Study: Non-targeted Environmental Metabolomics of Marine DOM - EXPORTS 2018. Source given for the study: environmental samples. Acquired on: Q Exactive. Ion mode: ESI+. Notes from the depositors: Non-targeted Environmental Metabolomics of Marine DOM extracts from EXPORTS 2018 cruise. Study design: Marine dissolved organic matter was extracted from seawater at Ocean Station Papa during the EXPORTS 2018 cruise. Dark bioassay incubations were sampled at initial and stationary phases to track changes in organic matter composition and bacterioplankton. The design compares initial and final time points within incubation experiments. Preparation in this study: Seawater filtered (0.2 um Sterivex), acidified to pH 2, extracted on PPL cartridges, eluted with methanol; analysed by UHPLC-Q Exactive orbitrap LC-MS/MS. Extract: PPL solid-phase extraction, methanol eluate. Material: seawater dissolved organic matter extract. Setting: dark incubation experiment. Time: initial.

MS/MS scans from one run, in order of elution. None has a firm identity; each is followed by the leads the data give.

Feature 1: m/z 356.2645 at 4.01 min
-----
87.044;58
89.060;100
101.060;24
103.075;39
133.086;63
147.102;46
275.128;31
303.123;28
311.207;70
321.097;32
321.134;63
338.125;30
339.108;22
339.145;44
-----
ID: Ion C16H38NO7+, likely [M+NH4]+ of C16H34O7; structure open.

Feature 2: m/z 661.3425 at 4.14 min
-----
87.044;12 = C4H7O2+
89.060;100 = C4H9O2+
131.070;4 = C6H11O3+
133.086;75 = C6H13O3+
177.112;23 = C8H17O4+
212.118;6
221.138;4
283.177;3
459.280;3
503.306;2
525.291;3
547.332;67
564.359;59
661.347;16 = precursor
-----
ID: Best ion formula, uncertain: C24H57N2O16S+. This ion alone may not settle the call. Confidence 0.78.

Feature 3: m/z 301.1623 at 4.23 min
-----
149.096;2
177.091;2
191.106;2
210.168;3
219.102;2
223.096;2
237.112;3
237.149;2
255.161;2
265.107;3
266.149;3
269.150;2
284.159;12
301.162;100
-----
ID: Low-mass fragments fit 149.096 C10H13O+. No formula scored well. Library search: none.

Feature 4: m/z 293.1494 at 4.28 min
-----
90.110;53
91.113;100
124.076;8 = C7H10NO+
127.104;14
128.108;13 = C7H14NO+
152.071;12 = C8H10NO2+
174.113;11 = C8H16NO3+
175.116;8
202.123;42 = C13H16NO+
218.118;11 = C13H16NO2+
220.133;58 = C13H18NO2+
264.123;60 = C14H18NO4+
275.140;19 = C15H19N2O3+
293.149;37 = precursor
-----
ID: Ion C15H21N2O4+, likely [M+H]+ of C15H20N2O4; structure open. A better scan would help confirm this. Confidence 0.81.

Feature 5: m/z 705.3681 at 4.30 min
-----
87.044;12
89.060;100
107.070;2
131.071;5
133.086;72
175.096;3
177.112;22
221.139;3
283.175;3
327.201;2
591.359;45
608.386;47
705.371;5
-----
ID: Low-mass fragments fit 133.086 C6H13O3+, 89.060 C4H9O2+, 87.044 C4H7O2+. No formula scored well. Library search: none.

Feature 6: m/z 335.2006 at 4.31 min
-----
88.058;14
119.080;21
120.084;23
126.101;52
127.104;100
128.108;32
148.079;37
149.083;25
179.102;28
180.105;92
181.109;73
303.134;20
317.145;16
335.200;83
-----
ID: Low-mass fragments fit 149.083 C7H9N4+. No formula scored well. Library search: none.

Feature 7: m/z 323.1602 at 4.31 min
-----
84.045;14 = C4H6NO+
91.113;24
116.071;25 = C5H10NO2+
120.081;84 = C8H10N+
140.071;15 = C7H10NO2+
144.066;38 = C6H10NO3+
176.092;100 = C7H14NO4+
204.124;18 = C9H18NO4+
205.127;15
259.105;13
259.133;15
305.111;33
305.145;14
323.157;44 = precursor
-----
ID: [M+H]+ of C16H22N2O5; a weak lead is COC(=O)CCC(NC(=O)C(N)Cc1ccccc1)C(=O)OC or something close to it. Likely class: Carboxylic acids and derivatives. Confidence 0.67.
Possible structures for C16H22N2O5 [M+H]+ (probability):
COC(=O)CCC(NC(=O)C(N)Cc1ccccc1)C(=O)OC (0.67)
not listed (0.33)

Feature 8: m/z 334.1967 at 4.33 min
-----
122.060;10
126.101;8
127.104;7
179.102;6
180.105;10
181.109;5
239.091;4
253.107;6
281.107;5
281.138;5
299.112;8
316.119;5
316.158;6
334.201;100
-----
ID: Low-mass fragments fit 122.060 C7H8NO+. No formula scored well. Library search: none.

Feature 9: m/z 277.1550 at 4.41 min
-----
129.052;32
143.086;8 = C11H11+
157.076;14 = C10H9N2+
171.117;7 = C13H15+
185.081;7
185.095;8
190.122;8 = C12H16NO+
217.123;8 = C14H17O2+
231.139;7
232.133;35 = C14H18NO2+
245.128;18 = C14H17N2O2+
259.105;12
259.138;9
277.154;100 = precursor
-----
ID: Best ion formula, uncertain: C15H21N2O3+. A better scan would help confirm this. Confidence 0.75.

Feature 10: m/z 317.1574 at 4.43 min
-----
105.070;3 = C8H9+
107.086;1 = C8H11+
109.065;1 = C7H9O+
133.065;13 = C9H9O+
151.076;1 = C9H11O2+
157.101;1 = C12H13+
161.060;1 = C10H9O2+
179.070;4 = C10H11O3+
197.080;1 = C10H13O4+
245.137;2 = C10H22NaO5+
259.152;8 = C11H24NaO5+
271.133;1
299.169;1
317.157;100 = precursor
-----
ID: Ion C13H26NaO7+, likely [M+Na]+ of C13H26O7; structure open. This ion alone may not settle the call. Confidence 0.74.

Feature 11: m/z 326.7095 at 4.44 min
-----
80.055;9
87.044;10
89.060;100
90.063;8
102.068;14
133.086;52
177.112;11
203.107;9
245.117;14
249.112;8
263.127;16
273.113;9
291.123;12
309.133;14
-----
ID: Low-mass fragments fit 89.060 C4H9O2+, 87.044 C4H7O2+. No formula scored well. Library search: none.

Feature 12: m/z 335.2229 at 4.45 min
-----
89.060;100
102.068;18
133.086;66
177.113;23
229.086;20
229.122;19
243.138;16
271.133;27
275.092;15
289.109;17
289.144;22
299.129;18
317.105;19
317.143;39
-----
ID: Ion C20H31O4+, likely [M+H]+ of C20H30O4; structure open.

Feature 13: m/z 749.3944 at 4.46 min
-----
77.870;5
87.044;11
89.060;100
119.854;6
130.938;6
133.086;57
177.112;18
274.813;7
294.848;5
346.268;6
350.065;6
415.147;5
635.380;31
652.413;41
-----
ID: Low-mass fragments fit 133.086 C6H13O3+, 89.060 C4H9O2+, 87.044 C4H7O2+. No formula scored well. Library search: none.

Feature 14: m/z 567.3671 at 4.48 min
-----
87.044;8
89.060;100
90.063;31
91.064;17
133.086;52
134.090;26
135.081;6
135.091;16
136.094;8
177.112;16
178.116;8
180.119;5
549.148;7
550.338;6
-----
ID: Low-mass fragments fit 135.081 C9H11O+, 133.086 C6H13O3+, 89.060 C4H9O2+, 87.044 C4H7O2+. No formula scored well. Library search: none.

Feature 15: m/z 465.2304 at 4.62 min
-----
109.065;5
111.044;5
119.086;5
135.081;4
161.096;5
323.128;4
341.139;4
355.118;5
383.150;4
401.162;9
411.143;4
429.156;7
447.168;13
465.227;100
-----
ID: Low-mass fragments fit 161.096 C11H13O+, 135.081 C9H11O+, 119.086 C9H11+, 111.044 C6H7O2+, 109.065 C7H9O+. No formula scored well. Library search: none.

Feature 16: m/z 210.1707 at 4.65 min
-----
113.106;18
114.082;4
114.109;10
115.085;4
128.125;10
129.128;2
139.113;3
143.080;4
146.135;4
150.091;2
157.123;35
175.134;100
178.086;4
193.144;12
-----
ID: Mass differences fit NH3 to 193.144, H2O + NH3 to 175.134. No formula scored well. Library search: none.

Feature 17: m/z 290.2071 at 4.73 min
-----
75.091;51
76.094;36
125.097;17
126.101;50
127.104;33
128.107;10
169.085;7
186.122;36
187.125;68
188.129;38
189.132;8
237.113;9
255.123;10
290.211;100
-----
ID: No formula scored well. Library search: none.

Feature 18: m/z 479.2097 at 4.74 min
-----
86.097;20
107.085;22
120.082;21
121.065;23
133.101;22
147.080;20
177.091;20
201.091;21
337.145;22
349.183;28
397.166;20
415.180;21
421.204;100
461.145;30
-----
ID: Low-mass fragments fit 133.101 C10H13+, 121.065 C8H9O+, 107.085 C8H11+, 86.097 C5H12N+. No formula scored well. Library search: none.

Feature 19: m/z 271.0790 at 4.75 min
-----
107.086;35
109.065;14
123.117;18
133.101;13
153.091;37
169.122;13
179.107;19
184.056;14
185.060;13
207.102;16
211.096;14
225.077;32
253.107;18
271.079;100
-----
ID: Low-mass fragments fit 133.101 C10H13+, 109.065 C7H9O+, 107.086 C8H11+. No formula scored well. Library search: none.

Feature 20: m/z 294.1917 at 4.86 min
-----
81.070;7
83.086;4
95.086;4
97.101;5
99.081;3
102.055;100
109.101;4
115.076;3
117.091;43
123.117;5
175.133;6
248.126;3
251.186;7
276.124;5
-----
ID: Candidate ion formulas, none certain: C13H28NO6+ 0.53. Under C13H28NO6+: fragment formulas: 251.186 C12H27O5+, 175.133 C9H19O3+, 123.117 C9H15+, 117.091 C6H13O2+, 109.101 C8H13+, 97.101 C7H13+, 81.070 C6H9+. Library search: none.

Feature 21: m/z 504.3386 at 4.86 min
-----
87.044;13 = C4H7O2+
89.060;100 = C4H9O2+
101.060;4
103.076;8 = C5H11O2+
107.070;2
131.070;5 = C6H11O3+
133.086;65 = C6H13O3+
147.102;8 = C7H15O3+
175.097;2
177.112;17 = C8H17O4+
191.129;4
283.175;2
487.312;5 = C22H47O11+
-----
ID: [M+NH4]+ of C22H46O11; a weak lead is OCCOCCOCCOCCOCCCCOCCOCCOCCOCCOCCO or something close to it. Confidence 0.52.
Possible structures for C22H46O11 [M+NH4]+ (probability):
CCOCCOCCOCCOCCOCCOCCOCCOCCOCCOCCO (0.30)
OCCOCCOCCOCCOCCCCOCCOCCOCCOCCOCCO (0.03)
not listed (0.67)

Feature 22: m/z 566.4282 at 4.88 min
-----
96.081;9 = C6H10N+
113.107;5 = C6H13N2+
114.091;32 = C6H12NO+
209.165;30 = C12H21N2O+
226.192;9 = C12H24N3O+
227.175;3 = C12H23N2O2+
228.160;11 = C12H22NO3+
322.249;23 = C18H32N3O2+
339.276;6 = C18H35N4O2+
341.243;4 = C18H33N2O4+
435.333;17 = C24H43N4O3+
453.345;5 = C24H45N4O4+
548.418;39 = C30H54N5O4+
566.428;100 = precursor
-----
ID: Tentatively O=C1CCCCCNC(=O)CCCCCNC(=O)CCCCCNC(=O)CCCCCNC(=O)CCCCCN1 (C30H55N5O5, [M+H]+). Confidence 0.58.
Possible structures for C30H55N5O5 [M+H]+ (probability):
O=C1CCCCCNC(=O)CCCCCNC(=O)CCCCCNC(=O)CCCCCNC(=O)CCCCCN1 (0.58)
not listed (0.42)

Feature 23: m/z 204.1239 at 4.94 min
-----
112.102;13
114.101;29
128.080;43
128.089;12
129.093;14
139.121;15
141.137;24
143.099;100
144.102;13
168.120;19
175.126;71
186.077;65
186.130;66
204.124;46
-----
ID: Best ion formula, uncertain: C9H18NO4+. May be an in-source fragment. Some main peaks are unassigned, so the spectrum may be mixed.

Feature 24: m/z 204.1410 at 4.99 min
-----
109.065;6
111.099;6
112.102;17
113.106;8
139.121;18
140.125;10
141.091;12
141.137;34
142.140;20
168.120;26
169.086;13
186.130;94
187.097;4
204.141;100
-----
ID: Mass differences fit H2O to 186.130, 2 H2O to 168.120, CH2O2 + H2O to 140.125. No formula scored well. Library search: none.

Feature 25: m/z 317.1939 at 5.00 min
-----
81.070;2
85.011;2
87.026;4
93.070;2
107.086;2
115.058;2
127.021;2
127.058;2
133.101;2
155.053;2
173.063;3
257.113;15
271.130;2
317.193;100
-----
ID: Best ion formula, uncertain: C14H30NaO6+. This ion alone may not settle the call.

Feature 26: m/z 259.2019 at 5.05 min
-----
86.097;100 = C5H12N+
111.081;4 = C7H11O+
121.065;5 = C8H9O+
129.091;7 = C7H13O2+
135.080;5 = C9H11O+
146.118;50 = C7H16NO2+
153.091;4
163.076;4
167.071;5
181.086;6
184.105;7
199.180;4 = C11H23N2O+
209.081;4
242.111;4
-----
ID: [M+H]+ of C13H26N2O3; probably Leu-leu-ome, COC(=O)C(CC(C)C)NC(=O)C(N)CC(C)C or a near isomer. Likely class: Carboxylic acids and derivatives. Confidence 0.72.
Possible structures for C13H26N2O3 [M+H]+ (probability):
Leu-leu-ome, COC(=O)C(CC(C)C)NC(=O)C(N)CC(C)C (0.48)
not listed (0.52)

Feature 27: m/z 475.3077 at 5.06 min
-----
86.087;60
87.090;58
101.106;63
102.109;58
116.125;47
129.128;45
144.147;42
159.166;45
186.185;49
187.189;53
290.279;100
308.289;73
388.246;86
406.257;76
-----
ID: No formula scored well. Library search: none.

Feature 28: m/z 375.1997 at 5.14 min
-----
91.113;2
195.171;2
303.178;75 = C13H28NaO6+
357.135;2
357.176;2
375.199;100 = precursor
-----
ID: Ion C16H32NaO8+, likely [M+Na]+ of C16H32O8; structure open. This ion alone may not settle the call. Confidence 0.80.

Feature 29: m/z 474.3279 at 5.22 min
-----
86.087;14
89.060;100 = C4H9O2+
101.106;14
103.076;10 = C5H11O2+
116.125;11
129.128;9 = C8H17O+
133.086;68 = C6H13O3+
177.112;19 = C8H17O4+
186.186;17 = C11H24NO+
289.275;17
307.286;13
313.150;11
387.242;14
405.254;16
-----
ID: Ion C21H48NO10+, likely [M+NH4]+ of C21H44O10; structure open. A better scan would help confirm this. Confidence 0.91.
Possible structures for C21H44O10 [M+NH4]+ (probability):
CCOCCOCCOCCOCCOCCOCCOCCOCCOCCOC (0.11)
not listed (0.89)
